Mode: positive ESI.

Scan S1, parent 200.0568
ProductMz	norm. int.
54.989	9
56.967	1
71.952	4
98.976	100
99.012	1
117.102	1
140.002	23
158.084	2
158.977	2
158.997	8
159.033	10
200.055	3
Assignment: Probably not a sample metabolite as such: calcium adduct ion, CaC5H15NO3Na+. Observed at 1066 s.

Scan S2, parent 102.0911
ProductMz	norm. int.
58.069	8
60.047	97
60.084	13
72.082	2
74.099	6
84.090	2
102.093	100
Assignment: Tentative composition C5H12NO+. Observed at 1080 s.

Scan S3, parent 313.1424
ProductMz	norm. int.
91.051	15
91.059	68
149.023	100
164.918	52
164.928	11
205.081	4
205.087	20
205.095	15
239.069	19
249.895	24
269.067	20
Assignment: The ion is C19H21O4+. A better scan would help confirm this. Observed at 1070 s.

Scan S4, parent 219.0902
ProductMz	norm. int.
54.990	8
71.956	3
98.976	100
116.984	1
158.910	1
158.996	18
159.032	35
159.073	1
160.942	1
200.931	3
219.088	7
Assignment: Likely metal adduct ion. Observed at 1068 s.

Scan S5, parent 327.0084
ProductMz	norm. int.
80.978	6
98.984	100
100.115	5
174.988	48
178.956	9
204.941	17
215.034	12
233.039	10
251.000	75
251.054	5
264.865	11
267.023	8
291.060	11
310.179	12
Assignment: Likely formula C9H18Cl3O4P ([M+H]+, ion C9H19Cl3O4P+). Class: Organic phosphoric acids and derivatives. A better scan would help confirm this. Observed at 1077 s.
Possible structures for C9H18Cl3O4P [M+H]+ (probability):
- Tris(1-chloro-2-propyl)phosphate, CC(CCl)OP(=O)(OC(C)CCl)OC(C)CCl (0.26)
- Tris(3-chloropropyl) phosphate, O=P(OCCCCl)(OCCCCl)OCCCCl (0.03)
- other (0.71)

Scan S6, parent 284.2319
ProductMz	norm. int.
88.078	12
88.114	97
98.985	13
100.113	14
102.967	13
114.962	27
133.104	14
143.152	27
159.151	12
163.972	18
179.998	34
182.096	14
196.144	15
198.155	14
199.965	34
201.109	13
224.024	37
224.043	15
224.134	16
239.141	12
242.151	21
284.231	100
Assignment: Fragments with one fitting formula: 100.113 C6H14N+. Formula: undetermined. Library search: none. Observed at 961 s.

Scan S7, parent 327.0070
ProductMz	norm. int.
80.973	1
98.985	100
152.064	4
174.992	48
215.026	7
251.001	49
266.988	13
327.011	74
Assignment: Tentative composition C9H19Cl3O4P+. Observed at 877 s.

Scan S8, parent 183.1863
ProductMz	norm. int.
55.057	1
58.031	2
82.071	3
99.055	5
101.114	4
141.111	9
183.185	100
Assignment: Tentative composition C11H23N2+. A better scan would help confirm this. Observed at 1070 s.

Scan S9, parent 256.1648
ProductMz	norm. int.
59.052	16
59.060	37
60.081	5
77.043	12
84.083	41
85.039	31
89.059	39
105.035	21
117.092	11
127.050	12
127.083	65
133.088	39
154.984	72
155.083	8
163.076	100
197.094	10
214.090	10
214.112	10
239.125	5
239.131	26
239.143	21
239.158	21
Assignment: Fragments with one fitting formula: 127.050 C5H7N2O2+, 89.059 C4H9O2+, 85.039 C3H5N2O+, 60.081 C3H10N+, 59.060 C2H7N2+. Formula: undetermined. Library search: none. Observed at 1076 s.

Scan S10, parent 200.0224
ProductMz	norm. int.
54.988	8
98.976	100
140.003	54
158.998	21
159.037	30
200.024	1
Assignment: Probably not a sample metabolite as such: calcium adduct ion, CaC6H10NO4+. Observed at 1084 s.

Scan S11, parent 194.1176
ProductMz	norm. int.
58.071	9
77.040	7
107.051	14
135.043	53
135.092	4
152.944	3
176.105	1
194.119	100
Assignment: The ion is C11H16NO2+. A better scan would help confirm this. Observed at 1064 s.

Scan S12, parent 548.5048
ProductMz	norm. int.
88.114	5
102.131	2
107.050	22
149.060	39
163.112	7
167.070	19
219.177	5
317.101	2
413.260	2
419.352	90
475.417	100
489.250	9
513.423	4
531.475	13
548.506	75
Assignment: [M+NH4]+ of C35H62O3; probably Irganox 1076, CCCCCCCCCCCCCCCCCCOC(=O)CCc1cc(C(C)(C)C)c(O)c(C(C)(C)C)c1 or a near isomer. Class: Fatty Acyls. Observed at 884 s.
Assigned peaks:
- 107.050 C7H7O+
- 149.060 C9H9O2+
- 163.112 C11H15O+
- 419.352 C27H47O3+ loss of C8H19N
- 475.417 C31H55O3+ loss of C4H11N
- 548.506 precursor
Possible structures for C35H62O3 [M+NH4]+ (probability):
- Irganox 1076, CCCCCCCCCCCCCCCCCCOC(=O)CCc1cc(C(C)(C)C)c(O)c(C(C)(C)C)c1 (0.45)
- octadecyl 3-(2,3-ditert-butyl-4-hydroxyphenyl)propanoate, CCCCCCCCCCCCCCCCCCOC(=O)CCc1ccc(O)c(C(C)(C)C)c1C(C)(C)C (0.03)
- other (0.52)

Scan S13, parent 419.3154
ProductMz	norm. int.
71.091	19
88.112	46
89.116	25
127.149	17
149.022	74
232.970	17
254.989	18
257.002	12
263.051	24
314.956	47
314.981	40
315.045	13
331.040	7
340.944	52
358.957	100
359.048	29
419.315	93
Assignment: The ion is C26H43O4+. A better scan would help confirm this. Observed at 1045 s.

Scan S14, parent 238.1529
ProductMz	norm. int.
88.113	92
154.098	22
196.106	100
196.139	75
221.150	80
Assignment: Precursor loses C3H6 to 196.106. Fragments with one fitting formula: 88.113 C5H14N+. Formula: undetermined. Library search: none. Observed at 1003 s.

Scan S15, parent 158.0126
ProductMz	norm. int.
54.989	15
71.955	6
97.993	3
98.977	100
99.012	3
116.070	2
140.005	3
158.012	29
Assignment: Likely inorganic or metal-containing ion. Observed at 1085 s.

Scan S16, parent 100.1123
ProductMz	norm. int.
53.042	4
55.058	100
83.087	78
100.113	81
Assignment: The ion is C6H14N+. Observed at 1083 s.

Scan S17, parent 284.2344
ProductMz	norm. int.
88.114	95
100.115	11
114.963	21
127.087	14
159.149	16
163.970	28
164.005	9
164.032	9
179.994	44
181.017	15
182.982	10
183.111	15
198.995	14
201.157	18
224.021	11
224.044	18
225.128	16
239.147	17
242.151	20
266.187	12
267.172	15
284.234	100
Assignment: Fragments with one fitting formula: 127.087 C6H11N2O+. Formula: undetermined. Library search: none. Observed at 831 s.

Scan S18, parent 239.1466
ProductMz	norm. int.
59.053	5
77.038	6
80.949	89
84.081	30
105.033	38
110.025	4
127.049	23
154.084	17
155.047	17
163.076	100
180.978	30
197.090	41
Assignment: Fragments with one fitting formula: 84.081 C5H10N+, 77.038 C6H5+. Formula: undetermined. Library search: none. Observed at 834 s.

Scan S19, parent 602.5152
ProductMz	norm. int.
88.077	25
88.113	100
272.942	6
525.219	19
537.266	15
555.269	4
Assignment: Fragments with one fitting formula: 88.113 C5H14N+. Formula candidates: C38H68NO4+ (score 0.13, explains 36%). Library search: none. Observed at 1009 s.

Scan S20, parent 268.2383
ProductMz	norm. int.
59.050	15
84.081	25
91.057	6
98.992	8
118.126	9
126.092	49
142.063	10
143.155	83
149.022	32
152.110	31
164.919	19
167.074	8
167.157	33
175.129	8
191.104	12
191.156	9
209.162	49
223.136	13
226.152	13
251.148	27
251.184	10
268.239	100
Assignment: Tentative composition C15H30N3O+. This ion alone may not settle the call. Observed at 1070 s.

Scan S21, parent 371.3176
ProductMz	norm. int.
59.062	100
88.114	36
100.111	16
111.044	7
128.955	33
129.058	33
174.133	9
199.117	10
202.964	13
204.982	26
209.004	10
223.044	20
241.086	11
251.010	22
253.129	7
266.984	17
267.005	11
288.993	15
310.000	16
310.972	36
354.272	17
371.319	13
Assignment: The ion is C22H43O4+. A better scan would help confirm this. Observed at 1069 s.

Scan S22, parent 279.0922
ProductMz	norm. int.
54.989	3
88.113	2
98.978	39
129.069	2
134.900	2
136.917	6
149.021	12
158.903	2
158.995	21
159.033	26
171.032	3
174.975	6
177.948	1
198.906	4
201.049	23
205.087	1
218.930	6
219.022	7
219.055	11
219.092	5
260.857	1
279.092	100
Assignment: Tentative composition C18H16OP+. A better scan would help confirm this. Some main peaks are unassigned, so the spectrum may be mixed. Observed at 1074 s.

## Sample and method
Run type: pooled QC
Method: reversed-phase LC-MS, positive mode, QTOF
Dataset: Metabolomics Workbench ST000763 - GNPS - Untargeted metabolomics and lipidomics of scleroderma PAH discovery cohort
